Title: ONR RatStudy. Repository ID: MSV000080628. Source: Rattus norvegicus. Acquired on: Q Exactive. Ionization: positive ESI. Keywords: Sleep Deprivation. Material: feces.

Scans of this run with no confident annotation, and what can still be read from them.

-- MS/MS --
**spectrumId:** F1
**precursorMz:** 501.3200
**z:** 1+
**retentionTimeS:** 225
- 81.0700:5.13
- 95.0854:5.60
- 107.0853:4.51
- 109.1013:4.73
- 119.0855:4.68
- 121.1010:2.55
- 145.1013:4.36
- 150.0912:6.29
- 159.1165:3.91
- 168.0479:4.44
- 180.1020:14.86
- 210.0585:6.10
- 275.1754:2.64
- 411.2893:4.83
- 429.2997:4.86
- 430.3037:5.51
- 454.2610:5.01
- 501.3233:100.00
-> Low-mass fragments fit 159.1165 C12H15+, 145.1013 C11H13+, 121.1010 C9H13+, 119.0855 C9H11+, 109.1013 C8H13+, 107.0853 C8H11+, 95.0854 C7H11+, 81.0700 C6H9+.

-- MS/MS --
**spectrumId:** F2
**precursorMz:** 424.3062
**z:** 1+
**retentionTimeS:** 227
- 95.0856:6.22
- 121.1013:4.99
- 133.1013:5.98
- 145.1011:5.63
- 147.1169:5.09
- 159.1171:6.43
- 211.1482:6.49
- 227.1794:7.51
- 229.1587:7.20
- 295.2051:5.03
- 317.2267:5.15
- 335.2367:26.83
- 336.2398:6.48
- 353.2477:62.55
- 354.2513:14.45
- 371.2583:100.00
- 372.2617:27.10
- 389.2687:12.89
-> [M+NH4]+ of C24H38O5; probably 3-Dehydrocholic acid, CC(CCC(=O)O)C1CCC2C3C(O)CC4CC(=O)CCC4(C)C3CC(O)C12C or a near isomer. Class: Steroids and steroid derivatives. (p = 0.86).
Chance of each structure for C24H38O5 [M+NH4]+: 3-Dehydrocholic acid, CC(CCC(=O)O)C1CCC2C3C(O)CC4CC(=O)CCC4(C)C3CC(O)C12C (39%) | none of these (61%)
Assigned peaks: 389.2687 C24H37O4+ (loss of H2O + NH3) | 371.2583 C24H35O3+ (loss of 2 H2O + NH3) | 353.2477 C24H33O2+ (loss of H9NO3) | 335.2367 C24H31O+ (loss of H11NO4) | 295.2051 C21H27O+ | 229.1587 C16H21O+ | 227.1794 C17H23+ | 211.1482 C16H19+ | 159.1171 C12H15+ | 147.1169 C11H15+ | 145.1011 C11H13+ | 133.1013 C10H13+ | 121.1013 C9H13+ | 95.0856 C7H11+

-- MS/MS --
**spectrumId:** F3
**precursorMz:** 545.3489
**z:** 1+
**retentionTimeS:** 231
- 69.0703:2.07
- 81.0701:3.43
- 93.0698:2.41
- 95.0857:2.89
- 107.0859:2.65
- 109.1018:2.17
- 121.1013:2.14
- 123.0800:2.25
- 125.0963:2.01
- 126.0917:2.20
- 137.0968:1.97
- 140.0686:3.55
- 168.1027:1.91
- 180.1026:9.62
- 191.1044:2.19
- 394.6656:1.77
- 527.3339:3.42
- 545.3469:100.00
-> Low-mass fragments fit 137.0968 C9H13O+, 126.0917 C7H12NO+, 121.1013 C9H13+, 109.1018 C8H13+, 107.0859 C8H11+, 95.0857 C7H11+, 93.0698 C7H9+, 81.0701 C6H9+, 69.0703 C5H9+.

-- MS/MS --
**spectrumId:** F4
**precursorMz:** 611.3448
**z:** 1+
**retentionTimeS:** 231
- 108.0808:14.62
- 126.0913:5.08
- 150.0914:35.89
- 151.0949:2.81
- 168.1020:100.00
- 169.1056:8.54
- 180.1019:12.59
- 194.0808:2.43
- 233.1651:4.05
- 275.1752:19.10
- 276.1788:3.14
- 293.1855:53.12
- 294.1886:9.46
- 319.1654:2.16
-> Tentative composition C33H47N4O7+. Class: Tetrapyrroles and derivatives. (p = 0.85).
Assigned peaks: 293.1855 C16H25N2O3+ | 275.1752 C16H23N2O2+ | 233.1651 C14H21N2O+ | 180.1019 C10H14NO2+ | 168.1020 C9H14NO2+ | 150.0914 C9H12NO+ | 126.0913 C7H12NO+ | 108.0808 C7H10N+

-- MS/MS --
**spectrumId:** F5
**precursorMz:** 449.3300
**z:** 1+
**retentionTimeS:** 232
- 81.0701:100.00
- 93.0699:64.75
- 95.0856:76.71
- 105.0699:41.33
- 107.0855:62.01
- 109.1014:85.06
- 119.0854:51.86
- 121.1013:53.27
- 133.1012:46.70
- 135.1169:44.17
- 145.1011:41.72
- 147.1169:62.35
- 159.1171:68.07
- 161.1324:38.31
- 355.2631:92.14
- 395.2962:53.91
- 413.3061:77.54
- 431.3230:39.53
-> Low-mass fragments fit 161.1324 C12H17+, 159.1171 C12H15+, 147.1169 C11H15+, 145.1011 C11H13+, 135.1169 C10H15+, 133.1012 C10H13+, 121.1013 C9H13+, 119.0854 C9H11+, 109.1014 C8H13+, 107.0855 C8H11+, 105.0699 C8H9+, 95.0856 C7H11+, 93.0699 C7H9+, 81.0701 C6H9+.

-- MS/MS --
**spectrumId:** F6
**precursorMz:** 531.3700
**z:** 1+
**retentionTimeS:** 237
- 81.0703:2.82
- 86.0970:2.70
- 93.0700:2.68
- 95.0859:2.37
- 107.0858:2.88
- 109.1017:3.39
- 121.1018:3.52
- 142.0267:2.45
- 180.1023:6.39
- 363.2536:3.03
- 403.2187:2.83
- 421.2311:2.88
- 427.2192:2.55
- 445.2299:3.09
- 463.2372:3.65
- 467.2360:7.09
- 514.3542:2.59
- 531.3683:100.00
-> Low-mass fragments fit 121.1018 C9H13+, 109.1017 C8H13+, 107.0858 C8H11+, 95.0859 C7H11+, 93.0700 C7H9+, 86.0970 C5H12N+, 81.0703 C6H9+.

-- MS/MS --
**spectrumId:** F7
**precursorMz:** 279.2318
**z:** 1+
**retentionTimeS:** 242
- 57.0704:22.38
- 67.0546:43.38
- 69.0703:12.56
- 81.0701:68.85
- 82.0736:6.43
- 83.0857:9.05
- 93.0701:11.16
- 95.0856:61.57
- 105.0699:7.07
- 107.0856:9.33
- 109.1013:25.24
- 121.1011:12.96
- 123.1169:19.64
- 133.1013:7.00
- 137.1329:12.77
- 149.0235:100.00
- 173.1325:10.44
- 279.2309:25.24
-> Ion formula C18H31O2+; adduct and structure open. Class: Fatty Acyls. (p = 1.00).
Assigned peaks: 279.2309 C18H31O2+ (precursor) | 137.1329 C10H17+ | 133.1013 C10H13+ | 123.1169 C9H15+ | 121.1011 C9H13+ | 109.1013 C8H13+ | 107.0856 C8H11+ | 105.0699 C8H9+ | 95.0856 C7H11+ | 93.0701 C7H9+ | 83.0857 C6H11+ | 81.0701 C6H9+ | 69.0703 C5H9+ | 67.0546 C5H7+ | 57.0704 C4H9+

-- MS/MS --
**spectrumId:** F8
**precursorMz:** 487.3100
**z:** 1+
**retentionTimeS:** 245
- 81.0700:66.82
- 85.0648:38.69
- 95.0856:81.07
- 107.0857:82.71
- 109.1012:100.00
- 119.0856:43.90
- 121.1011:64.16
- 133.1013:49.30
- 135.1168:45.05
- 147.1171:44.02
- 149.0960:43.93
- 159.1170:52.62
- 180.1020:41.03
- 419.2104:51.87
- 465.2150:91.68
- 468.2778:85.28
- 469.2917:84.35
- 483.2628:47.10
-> Low-mass fragments fit 159.1170 C12H15+, 147.1171 C11H15+, 135.1168 C10H15+, 133.1013 C10H13+, 121.1011 C9H13+, 119.0856 C9H11+, 109.1012 C8H13+, 107.0857 C8H11+, 95.0856 C7H11+, 81.0700 C6H9+.

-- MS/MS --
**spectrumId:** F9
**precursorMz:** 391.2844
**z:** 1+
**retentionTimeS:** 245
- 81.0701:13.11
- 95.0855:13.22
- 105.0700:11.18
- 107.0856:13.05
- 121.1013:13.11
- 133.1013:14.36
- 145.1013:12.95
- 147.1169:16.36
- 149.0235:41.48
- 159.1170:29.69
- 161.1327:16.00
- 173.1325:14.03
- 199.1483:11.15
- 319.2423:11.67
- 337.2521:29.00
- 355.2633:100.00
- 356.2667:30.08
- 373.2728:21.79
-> [M+H]+ of C24H38O4; a weak lead is 12-Ketolithocholic acid, CC(CCC(=O)O)C1CCC2C3CCC4CC(O)CCC4(C)C3CC(=O)C12C or something close to it. Class: Steroids and steroid derivatives. (p = 0.70).
Chance of each structure for C24H38O4 [M+H]+: 12-Ketolithocholic acid, CC(CCC(=O)O)C1CCC2C3CCC4CC(O)CCC4(C)C3CC(=O)C12C (14%) | 3beta-Hydroxy-11-oxo-5beta-cholan-24-oic Acid, CC(CCC(=O)O)C1CCC2C3CCC4CC(O)CCC4(C)C3C(=O)CC12C (12%) | 3alpha,7beta-Dihydroxy-5beta-chol-22-en-24-oic Acid, CC(C=CC(=O)O)C1CCC2C3C(O)CC4CC(O)CCC4(C)C3CCC12C (6%) | 7beta-Hydroxy-12-oxo-5beta-cholan-24-oic Acid, CC(CCC(=O)O)C1CCC2C3C(O)CC4CCCCC4(C)C3CC(=O)C12C (5%) | none of these (63%)
Assigned peaks: 373.2728 C24H37O3+ (loss of H2O) | 355.2633 C24H35O2+ (loss of 2 H2O) | 337.2521 C24H33O+ (loss of 3 H2O) | 319.2423 C24H31+ (loss of H8O4) | 199.1483 C15H19+ | 173.1325 C13H17+ | 161.1327 C12H17+ | 159.1170 C12H15+ | 149.0235 C8H5O3+ | 147.1169 C11H15+ | 145.1013 C11H13+ | 133.1013 C10H13+ | 121.1013 C9H13+ | 107.0856 C8H11+ | 105.0700 C8H9+ | 95.0855 C7H11+ | 81.0701 C6H9+

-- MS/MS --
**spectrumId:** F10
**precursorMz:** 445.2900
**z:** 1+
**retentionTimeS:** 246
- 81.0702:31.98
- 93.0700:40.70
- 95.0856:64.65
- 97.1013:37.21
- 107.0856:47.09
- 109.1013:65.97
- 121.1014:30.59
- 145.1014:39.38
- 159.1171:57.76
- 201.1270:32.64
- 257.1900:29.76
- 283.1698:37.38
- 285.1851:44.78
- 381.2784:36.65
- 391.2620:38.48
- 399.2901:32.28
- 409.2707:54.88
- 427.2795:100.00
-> Mass differences fit H2O to 427.2795, 2 H2O to 409.2707. Candidate ion formulas, none certain: C22H41N2O7+ (82% of fragment height); C25H42NaO5+ (86% of fragment height). Top candidate: [M+H]+ of C22H40N2O7. If C22H41N2O7+: fragment formulas: 427.2795 C22H39N2O6+, 409.2707 C22H37N2O5+, 285.1851 C19H25O2+, 283.1698 C19H23O2+, 201.1270 C14H17O+, 159.1171 C12H15+, 145.1014 C11H13+, 121.1014 C9H13+, 109.1013 C8H13+, 107.0856 C8H11+, 97.1013 C7H13+, 95.0856 C7H11+, 93.0700 C7H9+, 81.0702 C6H9+. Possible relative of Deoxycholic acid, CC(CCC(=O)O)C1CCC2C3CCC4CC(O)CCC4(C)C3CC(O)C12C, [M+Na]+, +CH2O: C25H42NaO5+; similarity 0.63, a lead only.

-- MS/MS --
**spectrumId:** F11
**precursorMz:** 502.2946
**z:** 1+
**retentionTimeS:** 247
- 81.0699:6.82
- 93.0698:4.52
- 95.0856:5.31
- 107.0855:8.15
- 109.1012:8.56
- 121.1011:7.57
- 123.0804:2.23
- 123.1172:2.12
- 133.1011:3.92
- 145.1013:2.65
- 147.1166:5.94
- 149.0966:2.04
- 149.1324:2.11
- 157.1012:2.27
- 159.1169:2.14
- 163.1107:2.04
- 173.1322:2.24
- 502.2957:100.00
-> Tentative composition C27H45NNaO4S+. This ion alone may not settle the call. (p = 0.66).
Assigned peaks: 502.2957 C27H45NNaO4S+ (precursor) | 173.1322 C13H17+ | 159.1169 C12H15+ | 157.1012 C12H13+ | 149.1324 C11H17+ | 149.0966 C10H13O+ | 147.1166 C11H15+ | 145.1013 C11H13+ | 133.1011 C10H13+ | 123.1172 C9H15+ | 123.0804 C8H11O+ | 121.1011 C9H13+ | 109.1012 C8H13+ | 107.0855 C8H11+ | 95.0856 C7H11+ | 93.0698 C7H9+ | 81.0699 C6H9+

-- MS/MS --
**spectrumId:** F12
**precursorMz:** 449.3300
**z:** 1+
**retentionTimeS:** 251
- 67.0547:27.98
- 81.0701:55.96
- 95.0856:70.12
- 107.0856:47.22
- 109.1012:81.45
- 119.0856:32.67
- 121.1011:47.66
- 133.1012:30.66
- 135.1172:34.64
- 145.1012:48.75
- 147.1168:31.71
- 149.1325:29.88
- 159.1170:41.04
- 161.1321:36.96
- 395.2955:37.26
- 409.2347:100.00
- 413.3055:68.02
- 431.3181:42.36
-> Mass differences fit H2O to 431.3181. Low-mass fragments fit 161.1321 C12H17+, 159.1170 C12H15+, 149.1325 C11H17+, 147.1168 C11H15+, 145.1012 C11H13+, 135.1172 C10H15+, 133.1012 C10H13+, 121.1011 C9H13+, 119.0856 C9H11+, 109.1012 C8H13+, 107.0856 C8H11+, 95.0856 C7H11+, 81.0701 C6H9+, 67.0547 C5H7+.

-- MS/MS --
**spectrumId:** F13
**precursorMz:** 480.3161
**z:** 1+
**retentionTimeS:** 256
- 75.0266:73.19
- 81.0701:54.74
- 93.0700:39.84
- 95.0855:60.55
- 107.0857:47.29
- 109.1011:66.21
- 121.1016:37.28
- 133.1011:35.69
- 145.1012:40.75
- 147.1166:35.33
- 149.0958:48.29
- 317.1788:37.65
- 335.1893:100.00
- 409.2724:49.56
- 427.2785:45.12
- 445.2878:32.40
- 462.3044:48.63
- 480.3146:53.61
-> Likely formula C27H45NO4S ([M+H]+, ion C27H46NO4S+). Class: Steroids and steroid derivatives. This scan alone may not settle the call. (p = 0.90).
Chance of each structure for C27H45NO4S [M+H]+: CSCCNC(=O)C=CC(C)C1CCC2C3C(O)C(O)C4CC(O)CCC4(C)C3CCC12C (in silico) (10%) | CSCCNC(=O)CC=C(C)C1CCC2C3C(O)CC4CC(O)CCC4(C)C3CC(O)C12C (in silico) (4%) | none of these (86%)
Assigned peaks: 480.3146 C27H46NO4S+ (precursor) | 462.3044 C27H44NO3S+ (loss of H2O) | 317.1788 C16H29O4S+ | 149.0958 C10H13O+ | 147.1166 C11H15+ | 145.1012 C11H13+ | 133.1011 C10H13+ | 121.1016 C9H13+ | 109.1011 C8H13+ | 107.0857 C8H11+ | 95.0855 C7H11+ | 93.0700 C7H9+ | 81.0701 C6H9+ | 75.0266 C3H7S+

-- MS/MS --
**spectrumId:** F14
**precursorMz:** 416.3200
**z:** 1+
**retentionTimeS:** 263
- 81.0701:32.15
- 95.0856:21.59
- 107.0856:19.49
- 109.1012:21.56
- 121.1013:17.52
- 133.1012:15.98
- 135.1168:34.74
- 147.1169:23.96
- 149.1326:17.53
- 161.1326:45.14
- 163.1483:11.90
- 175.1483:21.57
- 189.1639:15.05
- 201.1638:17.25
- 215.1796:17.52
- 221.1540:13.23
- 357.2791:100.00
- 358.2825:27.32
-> Low-mass fragments fit 163.1483 C12H19+, 161.1326 C12H17+, 149.1326 C11H17+, 147.1169 C11H15+, 135.1168 C10H15+, 133.1012 C10H13+, 121.1013 C9H13+, 109.1012 C8H13+, 107.0856 C8H11+, 95.0856 C7H11+, 81.0701 C6H9+.

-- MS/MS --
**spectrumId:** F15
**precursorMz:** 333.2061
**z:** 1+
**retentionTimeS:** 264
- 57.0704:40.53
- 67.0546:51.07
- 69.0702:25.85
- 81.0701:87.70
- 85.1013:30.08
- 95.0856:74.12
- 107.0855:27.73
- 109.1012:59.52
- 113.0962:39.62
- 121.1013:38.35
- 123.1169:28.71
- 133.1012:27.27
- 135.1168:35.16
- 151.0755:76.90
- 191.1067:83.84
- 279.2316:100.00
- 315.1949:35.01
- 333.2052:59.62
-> Ion formula C20H29O4+; adduct and structure open. (p = 1.00).
Assigned peaks: 333.2052 C20H29O4+ (precursor) | 315.1949 C20H27O3+ (loss of H2O) | 191.1067 C12H15O2+ | 151.0755 C9H11O2+ | 135.1168 C10H15+ | 133.1012 C10H13+ | 123.1169 C9H15+ | 121.1013 C9H13+ | 113.0962 C7H13O+ | 109.1012 C8H13+ | 107.0855 C8H11+ | 95.0856 C7H11+ | 85.1013 C6H13+ | 81.0701 C6H9+ | 69.0702 C5H9+ | 67.0546 C5H7+ | 57.0704 C4H9+
